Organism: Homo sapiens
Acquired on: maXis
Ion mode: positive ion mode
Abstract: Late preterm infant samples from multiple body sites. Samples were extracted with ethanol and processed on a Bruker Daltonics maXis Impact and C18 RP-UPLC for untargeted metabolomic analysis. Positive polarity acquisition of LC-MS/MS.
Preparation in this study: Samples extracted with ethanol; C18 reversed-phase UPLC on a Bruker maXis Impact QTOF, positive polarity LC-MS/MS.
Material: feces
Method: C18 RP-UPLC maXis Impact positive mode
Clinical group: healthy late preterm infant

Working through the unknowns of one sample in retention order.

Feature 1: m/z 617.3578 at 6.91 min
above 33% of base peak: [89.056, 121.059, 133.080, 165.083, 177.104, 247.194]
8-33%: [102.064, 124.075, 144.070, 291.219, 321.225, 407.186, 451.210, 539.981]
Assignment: Unknown.

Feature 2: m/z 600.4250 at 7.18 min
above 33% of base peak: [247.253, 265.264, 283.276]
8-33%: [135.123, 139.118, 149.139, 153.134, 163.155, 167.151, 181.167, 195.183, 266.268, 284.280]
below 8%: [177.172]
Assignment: By mass alone: 163.155 C6H19N4O+, 149.139 C5H17N4O+.

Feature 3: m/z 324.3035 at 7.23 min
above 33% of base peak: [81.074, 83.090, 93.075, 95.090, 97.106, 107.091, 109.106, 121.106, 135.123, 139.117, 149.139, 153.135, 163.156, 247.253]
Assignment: No annotation.

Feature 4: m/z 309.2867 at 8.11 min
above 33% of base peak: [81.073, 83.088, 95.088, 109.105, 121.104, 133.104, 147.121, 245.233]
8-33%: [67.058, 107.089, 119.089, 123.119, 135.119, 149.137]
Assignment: Unassigned.

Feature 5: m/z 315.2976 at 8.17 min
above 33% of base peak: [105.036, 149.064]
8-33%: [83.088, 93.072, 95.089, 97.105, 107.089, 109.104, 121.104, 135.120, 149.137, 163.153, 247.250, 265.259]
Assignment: By mass alone: 93.072 C7H9+.

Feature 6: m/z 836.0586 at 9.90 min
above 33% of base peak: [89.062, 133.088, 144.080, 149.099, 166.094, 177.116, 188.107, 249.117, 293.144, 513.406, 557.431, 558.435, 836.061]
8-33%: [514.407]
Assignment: By mass alone: 89.062 C4H9O2+.

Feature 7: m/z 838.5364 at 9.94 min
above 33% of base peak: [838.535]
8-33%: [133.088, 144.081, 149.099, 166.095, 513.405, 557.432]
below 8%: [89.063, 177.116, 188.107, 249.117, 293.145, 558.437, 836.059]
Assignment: Not annotated.

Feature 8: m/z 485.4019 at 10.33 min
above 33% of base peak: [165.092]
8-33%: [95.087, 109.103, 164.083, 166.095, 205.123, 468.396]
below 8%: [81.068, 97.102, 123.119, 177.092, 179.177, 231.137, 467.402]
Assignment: Tentative formulas, best first: C32H53O3+, score 0.56. If right, neutral C32H52O3, [M+H]+. Assuming C32H53O3+: peaks explained: 231.137 C15H19O2+, 205.123 C13H17O2+, 177.092 C11H13O2+, 165.092 C10H13O2+, 123.119 C9H15+, 109.103 C8H13+, 97.102 C7H13+, 95.087 C7H11+, 81.068 C6H9+.
